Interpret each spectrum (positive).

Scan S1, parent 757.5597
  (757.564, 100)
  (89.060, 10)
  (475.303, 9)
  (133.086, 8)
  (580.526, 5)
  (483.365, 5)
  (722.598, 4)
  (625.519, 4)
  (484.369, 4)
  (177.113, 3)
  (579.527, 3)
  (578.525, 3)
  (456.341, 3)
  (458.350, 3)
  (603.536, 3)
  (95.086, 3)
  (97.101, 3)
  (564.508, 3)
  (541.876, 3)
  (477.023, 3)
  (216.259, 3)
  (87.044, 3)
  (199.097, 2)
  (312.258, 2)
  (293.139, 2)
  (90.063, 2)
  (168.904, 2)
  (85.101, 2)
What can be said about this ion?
Best ion formula, uncertain: C44H78NaO8+. The spectrum may be mixed. tR 8.8 min. Collision energy 35.
Annotated peaks: 757.564: C44H78NaO8+ precursor; 603.536: C39H71O4+; 483.365: C26H52NaO6+; 475.303: C26H44NaO6+; 293.139: C16H21O5+; 199.097: C10H15O4+; 97.101: C7H13+; 95.086: C7H11+; 87.044: C4H7O2+; 85.101: C6H13+

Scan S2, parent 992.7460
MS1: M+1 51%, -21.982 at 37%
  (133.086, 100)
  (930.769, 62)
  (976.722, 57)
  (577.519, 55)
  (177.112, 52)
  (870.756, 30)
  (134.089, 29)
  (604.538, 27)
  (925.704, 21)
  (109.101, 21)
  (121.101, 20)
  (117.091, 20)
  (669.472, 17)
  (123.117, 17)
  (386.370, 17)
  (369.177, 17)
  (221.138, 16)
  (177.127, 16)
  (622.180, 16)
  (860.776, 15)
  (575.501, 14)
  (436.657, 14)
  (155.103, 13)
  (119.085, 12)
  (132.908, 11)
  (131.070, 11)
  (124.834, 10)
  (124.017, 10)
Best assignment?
Small ions: 131.070 C6H11O3+, 123.117 C9H15+, 121.101 C9H13+, 119.085 C9H11+, 117.091 C6H13O2+, 109.101 C8H13+. tR 8.9 min. Collision energy 35.

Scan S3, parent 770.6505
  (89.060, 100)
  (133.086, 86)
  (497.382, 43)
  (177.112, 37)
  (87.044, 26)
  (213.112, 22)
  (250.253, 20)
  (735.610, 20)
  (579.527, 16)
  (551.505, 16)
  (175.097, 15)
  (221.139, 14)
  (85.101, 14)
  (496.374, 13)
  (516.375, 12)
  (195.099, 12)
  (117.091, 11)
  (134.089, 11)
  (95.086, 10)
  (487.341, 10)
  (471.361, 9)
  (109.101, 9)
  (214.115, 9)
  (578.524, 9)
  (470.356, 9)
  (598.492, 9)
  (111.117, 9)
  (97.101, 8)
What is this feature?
Best ion formula, uncertain: C45H88NO8+. This scan alone may not settle the call. The spectrum may be mixed. tR 8.9 min. Collision energy 35.
Annotated peaks: 551.505: C35H67O4+; 497.382: C29H53O6+; 250.253: C17H32N+; 213.112: C11H17O4+; 175.097: C8H15O4+; 117.091: C6H13O2+; 111.117: C8H15+; 109.101: C8H13+; 97.101: C7H13+; 95.086: C7H11+; 87.044: C4H7O2+; 85.101: C6H13+

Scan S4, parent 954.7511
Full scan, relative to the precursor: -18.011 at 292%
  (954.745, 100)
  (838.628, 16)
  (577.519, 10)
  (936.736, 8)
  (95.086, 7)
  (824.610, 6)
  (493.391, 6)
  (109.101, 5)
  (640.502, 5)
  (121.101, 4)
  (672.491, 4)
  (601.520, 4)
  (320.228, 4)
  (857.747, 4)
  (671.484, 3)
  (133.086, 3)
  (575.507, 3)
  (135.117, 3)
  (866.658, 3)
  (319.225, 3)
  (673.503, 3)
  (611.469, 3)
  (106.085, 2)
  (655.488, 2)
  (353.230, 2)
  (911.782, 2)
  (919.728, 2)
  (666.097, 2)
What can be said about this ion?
Mass differences fit H2O to 936.736. Small ions: 135.117 C10H15+, 121.101 C9H13+, 109.101 C8H13+, 95.086 C7H11+. tR 8.9 min. Collision energy 35.

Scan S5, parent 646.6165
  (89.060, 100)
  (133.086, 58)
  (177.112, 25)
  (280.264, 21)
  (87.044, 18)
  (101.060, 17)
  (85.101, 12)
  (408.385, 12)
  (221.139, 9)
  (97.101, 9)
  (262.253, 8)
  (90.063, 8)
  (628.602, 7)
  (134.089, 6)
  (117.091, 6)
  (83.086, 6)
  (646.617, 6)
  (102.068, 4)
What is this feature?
Best ion formula, uncertain: C42H80NO3+. The spectrum may be mixed. tR 8.8 min. Collision energy 35.
Annotated peaks: 646.617: C42H80NO3+ precursor; 628.602: C42H78NO2+; 408.385: C26H50NO2+; 280.264: C18H34NO+; 262.253: C18H32N+; 117.091: C6H13O2+; 101.060: C5H9O2+; 97.101: C7H13+; 87.044: C4H7O2+; 85.101: C6H13+; 83.086: C6H11+

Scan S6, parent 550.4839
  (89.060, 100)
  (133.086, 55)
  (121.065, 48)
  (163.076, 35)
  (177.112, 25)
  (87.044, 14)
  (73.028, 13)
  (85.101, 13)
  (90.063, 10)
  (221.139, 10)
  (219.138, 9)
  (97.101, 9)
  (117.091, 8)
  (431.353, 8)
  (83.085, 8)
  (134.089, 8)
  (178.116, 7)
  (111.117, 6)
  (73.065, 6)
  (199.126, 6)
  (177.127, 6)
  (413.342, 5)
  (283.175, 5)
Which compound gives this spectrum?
C34H64NO4+; most likely C34H60O4 as [M+NH4]+. No structure assigned. The spectrum may be mixed. tR 8.8 min. Collision energy 35.
Annotated peaks: 219.138: C14H19O2+; 177.127: C12H17O+; 163.076: C10H11O2+; 121.065: C8H9O+; 117.091: C6H13O2+; 111.117: C8H15+; 97.101: C7H13+; 87.044: C4H7O2+; 85.101: C6H13+; 83.085: C6H11+; 73.065: C4H9O+; 73.028: C3H5O2+

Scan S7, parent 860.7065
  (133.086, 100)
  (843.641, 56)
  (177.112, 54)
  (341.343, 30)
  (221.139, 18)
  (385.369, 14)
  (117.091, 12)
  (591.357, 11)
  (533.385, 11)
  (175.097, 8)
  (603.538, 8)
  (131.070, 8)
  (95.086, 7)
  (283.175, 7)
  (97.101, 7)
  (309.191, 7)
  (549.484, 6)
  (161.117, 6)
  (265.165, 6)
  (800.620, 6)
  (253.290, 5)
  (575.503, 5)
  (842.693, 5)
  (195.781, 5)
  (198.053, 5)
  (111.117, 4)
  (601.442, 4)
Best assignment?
Small ions: 161.117 C8H17O3+, 131.070 C6H11O3+, 117.091 C6H13O2+, 97.101 C7H13+, 95.086 C7H11+. tR 8.8 min. Collision energy 35.

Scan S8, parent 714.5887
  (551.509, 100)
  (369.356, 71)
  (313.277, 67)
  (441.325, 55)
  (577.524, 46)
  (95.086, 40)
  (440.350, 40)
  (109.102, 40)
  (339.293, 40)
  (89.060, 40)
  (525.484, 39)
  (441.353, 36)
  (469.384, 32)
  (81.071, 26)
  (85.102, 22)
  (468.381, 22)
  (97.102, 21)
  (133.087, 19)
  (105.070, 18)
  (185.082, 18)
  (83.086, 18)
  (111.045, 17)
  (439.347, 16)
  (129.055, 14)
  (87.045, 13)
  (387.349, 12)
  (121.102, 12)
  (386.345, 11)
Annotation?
Best ion formula, uncertain: C41H80NO8+. tR 8.8 min. Collision energy 35.
Annotated peaks: 577.524: C40H67NO+•; 387.349: C26H45NO+•; 339.293: C24H37N+•; 313.277: C22H35N+•; 129.055: C6H9O3+; 121.102: C9H13+; 111.045: C6H7O2+; 109.102: C8H13+; 105.070: C8H9+; 97.102: C7H13+; 95.086: C7H11+; 87.045: C4H7O2+; 85.102: C6H13+; 83.086: C6H11+; 81.071: C6H9+

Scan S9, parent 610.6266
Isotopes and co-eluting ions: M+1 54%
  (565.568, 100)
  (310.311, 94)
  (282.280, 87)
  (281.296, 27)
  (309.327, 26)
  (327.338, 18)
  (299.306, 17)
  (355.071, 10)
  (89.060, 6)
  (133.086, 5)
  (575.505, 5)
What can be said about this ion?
Tentative formulas, best first: C38H80N3O2+ (score 0.26, explains 80%). Mass differences fit C2H7N to 565.568. Small ions: 89.060 C4H9O2+. tR 8.9 min. Collision energy 35.

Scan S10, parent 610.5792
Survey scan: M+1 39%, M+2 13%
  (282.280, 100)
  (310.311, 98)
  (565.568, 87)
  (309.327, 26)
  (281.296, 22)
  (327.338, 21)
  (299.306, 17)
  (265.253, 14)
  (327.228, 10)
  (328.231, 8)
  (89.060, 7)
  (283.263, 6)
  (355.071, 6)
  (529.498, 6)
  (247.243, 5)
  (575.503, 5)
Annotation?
Probably Cer 38:1;O3, C38H75NO4, as [M+H]+. tR 8.9 min. Collision energy 35.
Annotated peaks: 529.498: C36H65O2+; 310.311: C20H40NO+; 283.263: C18H35O2+; 282.280: C18H36NO+; 265.253: C18H33O+; 247.243: C18H31+

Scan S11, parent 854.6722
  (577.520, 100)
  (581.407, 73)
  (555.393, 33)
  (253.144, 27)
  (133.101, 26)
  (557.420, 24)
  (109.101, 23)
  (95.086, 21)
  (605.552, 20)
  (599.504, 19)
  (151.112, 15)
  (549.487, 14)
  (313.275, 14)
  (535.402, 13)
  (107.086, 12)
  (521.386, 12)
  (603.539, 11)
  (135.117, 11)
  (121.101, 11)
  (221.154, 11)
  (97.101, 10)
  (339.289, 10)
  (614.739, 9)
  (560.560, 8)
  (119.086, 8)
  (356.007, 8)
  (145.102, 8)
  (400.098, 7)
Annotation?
Small ions: 151.112 C10H15O+, 135.117 C10H15+, 121.101 C9H13+, 119.086 C9H11+, 109.101 C8H13+, 107.086 C8H11+, 97.101 C7H13+, 95.086 C7H11+. tR 8.8 min. Collision energy 35.

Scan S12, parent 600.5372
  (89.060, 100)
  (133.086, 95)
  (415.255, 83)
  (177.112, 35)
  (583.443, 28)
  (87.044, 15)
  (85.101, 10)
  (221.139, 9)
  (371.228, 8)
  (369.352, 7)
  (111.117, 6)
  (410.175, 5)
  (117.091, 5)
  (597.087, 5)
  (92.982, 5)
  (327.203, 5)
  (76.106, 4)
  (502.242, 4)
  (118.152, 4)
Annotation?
Small ions: 111.117 C8H15+, 89.060 C4H9O2+, 87.044 C4H7O2+, 85.101 C6H13+. The spectrum may be mixed. tR 8.9 min. Collision energy 35.

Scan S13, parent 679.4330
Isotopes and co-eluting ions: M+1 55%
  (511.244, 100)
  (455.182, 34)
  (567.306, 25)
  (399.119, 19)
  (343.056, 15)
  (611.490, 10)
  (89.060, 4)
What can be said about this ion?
Tentative formulas, best first: C40H59N2O7+ (score 0.32, explains 85%). tR 8.9 min. Collision energy 35.

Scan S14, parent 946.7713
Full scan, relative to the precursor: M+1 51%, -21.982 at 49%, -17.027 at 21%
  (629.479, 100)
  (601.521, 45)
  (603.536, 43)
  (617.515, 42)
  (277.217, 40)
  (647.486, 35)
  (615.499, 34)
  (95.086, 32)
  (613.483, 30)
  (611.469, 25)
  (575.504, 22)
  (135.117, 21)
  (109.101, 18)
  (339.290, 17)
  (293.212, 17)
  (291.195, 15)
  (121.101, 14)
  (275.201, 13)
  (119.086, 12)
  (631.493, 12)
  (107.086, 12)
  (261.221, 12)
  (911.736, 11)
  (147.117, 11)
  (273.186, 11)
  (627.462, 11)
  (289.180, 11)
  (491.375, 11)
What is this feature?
Best ion formula, uncertain: C57H104NO9+. tR 8.8 min. Collision energy 35.
Annotated peaks: 911.736: C57H99O8+; 647.486: C39H67O7+; 631.493: C39H67O6+; 629.479: C39H65O6+; 617.515: C39H69O5+; 615.499: C39H67O5+; 613.483: C39H65O5+; 603.536: C39H71O4+; 601.521: C39H69O4+; 575.504: C37H67O4+; 491.375: C30H51O5+; 339.290: C21H39O3+; 293.212: C18H29O3+; 291.195: C18H27O3+; 289.180: C18H25O3+; 277.217: C18H29O2+; 275.201: C18H27O2+; 273.186: C18H25O2+; 261.221: C18H29O+; 147.117: C11H15+; 135.117: C10H15+; 121.101: C9H13+; 119.086: C9H11+; 109.101: C8H13+; 107.086: C8H11+; 95.086: C7H11+

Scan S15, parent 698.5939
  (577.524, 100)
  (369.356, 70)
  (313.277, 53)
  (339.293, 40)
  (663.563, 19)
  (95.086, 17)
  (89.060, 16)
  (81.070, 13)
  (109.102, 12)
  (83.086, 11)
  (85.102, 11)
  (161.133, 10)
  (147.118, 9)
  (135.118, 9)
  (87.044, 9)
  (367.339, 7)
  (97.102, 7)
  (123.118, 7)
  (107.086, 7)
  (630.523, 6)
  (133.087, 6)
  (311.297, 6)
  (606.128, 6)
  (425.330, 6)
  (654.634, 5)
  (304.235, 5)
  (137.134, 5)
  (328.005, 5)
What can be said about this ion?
Best ion formula, uncertain: C41H80NO7+. tR 8.8 min. Collision energy 35.
Annotated peaks: 577.524: C40H67NO+•; 339.293: C24H37N+•; 313.277: C22H35N+•; 161.133: C12H17+; 123.118: C9H15+; 109.102: C8H13+; 107.086: C8H11+; 97.102: C7H13+; 95.086: C7H11+; 87.044: C4H7O2+; 85.102: C6H13+; 83.086: C6H11+; 81.070: C6H9+

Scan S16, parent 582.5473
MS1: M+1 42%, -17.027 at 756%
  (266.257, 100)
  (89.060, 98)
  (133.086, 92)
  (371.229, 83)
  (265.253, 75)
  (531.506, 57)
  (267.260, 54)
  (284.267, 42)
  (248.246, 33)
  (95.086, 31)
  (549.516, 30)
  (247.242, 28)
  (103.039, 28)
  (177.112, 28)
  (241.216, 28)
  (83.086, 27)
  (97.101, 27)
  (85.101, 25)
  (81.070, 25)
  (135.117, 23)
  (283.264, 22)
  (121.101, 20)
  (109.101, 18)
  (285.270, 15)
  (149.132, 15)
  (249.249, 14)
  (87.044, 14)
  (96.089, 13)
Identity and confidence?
C36H72NO4+; most likely C36H68O4 as [M+NH4]+. No structure assigned. Class: Fatty Acyls. Another ion of the same compound would help confirm this. tR 8.9 min. Collision energy 35.
Annotated peaks: 283.264: C18H35O2+; 265.253: C18H33O+; 247.242: C18H31+; 241.216: C15H29O2+; 149.132: C11H17+; 135.117: C10H15+; 121.101: C9H13+; 109.101: C8H13+; 103.039: C4H7O3+; 97.101: C7H13+; 95.086: C7H11+; 87.044: C4H7O2+; 85.101: C6H13+; 83.086: C6H11+; 81.070: C6H9+

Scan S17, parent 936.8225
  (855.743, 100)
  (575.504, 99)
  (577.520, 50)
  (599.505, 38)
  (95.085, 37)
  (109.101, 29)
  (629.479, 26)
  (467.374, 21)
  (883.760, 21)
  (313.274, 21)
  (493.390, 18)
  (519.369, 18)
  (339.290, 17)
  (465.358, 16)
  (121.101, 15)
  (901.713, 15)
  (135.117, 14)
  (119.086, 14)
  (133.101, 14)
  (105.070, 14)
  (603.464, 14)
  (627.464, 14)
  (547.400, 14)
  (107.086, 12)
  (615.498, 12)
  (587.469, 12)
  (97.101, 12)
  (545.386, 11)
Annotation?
C57H110NO8+; most likely C57H106O8 as [M+NH4]+. No structure assigned. The spectrum may be mixed. tR 8.8 min. Collision energy 35.
Annotated peaks: 855.743: C55H99O6+; 577.520: C37H69O4+; 575.504: C37H67O4+; 493.390: C30H53O5+; 467.374: C28H51O5+; 465.358: C28H49O5+; 339.290: C21H39O3+; 313.274: C19H37O3+; 135.117: C10H15+; 121.101: C9H13+; 119.086: C9H11+; 109.101: C8H13+; 107.086: C8H11+; 105.070: C8H9+; 97.101: C7H13+; 95.085: C7H11+

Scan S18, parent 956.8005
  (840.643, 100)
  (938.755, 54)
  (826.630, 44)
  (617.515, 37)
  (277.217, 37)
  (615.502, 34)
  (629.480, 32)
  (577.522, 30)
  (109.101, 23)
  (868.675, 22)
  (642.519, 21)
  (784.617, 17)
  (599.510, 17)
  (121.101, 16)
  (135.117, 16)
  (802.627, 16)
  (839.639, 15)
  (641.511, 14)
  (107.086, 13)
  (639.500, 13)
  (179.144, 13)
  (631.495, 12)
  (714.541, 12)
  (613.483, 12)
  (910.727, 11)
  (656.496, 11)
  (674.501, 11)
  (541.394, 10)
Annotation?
Small ions: 135.117 C10H15+, 121.101 C9H13+, 109.101 C8H13+, 107.086 C8H11+. tR 8.9 min. Collision energy 35.

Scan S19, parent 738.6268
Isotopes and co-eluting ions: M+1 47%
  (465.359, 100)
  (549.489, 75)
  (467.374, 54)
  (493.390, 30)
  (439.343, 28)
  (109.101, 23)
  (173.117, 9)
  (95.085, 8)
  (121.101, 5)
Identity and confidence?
Tentatively CCCCCC=CCC=CCCCCCCCC(=O)OCC(CO)COC(=O)CCCC(=O)OC(CCCCCCCC)CCCCCCCC or a related isomer (C44H80O7, [M+NH4]+). tR 8.9 min. Collision energy 35.
Annotated peaks: 549.489: C35H65O4+; 493.390: C30H53O5+; 467.374: C28H51O5+; 465.359: C28H49O5+; 439.343: C26H47O5+; 173.117: C9H17O3+; 121.101: C9H13+; 109.101: C8H13+; 95.085: C7H11+

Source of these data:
Acquired on: Obitrap ID-X Tribrid
Sample metadata: run type: pooled QC; method: reversed-phase C18, positive ESI, lipidomics; material: Bone
Study: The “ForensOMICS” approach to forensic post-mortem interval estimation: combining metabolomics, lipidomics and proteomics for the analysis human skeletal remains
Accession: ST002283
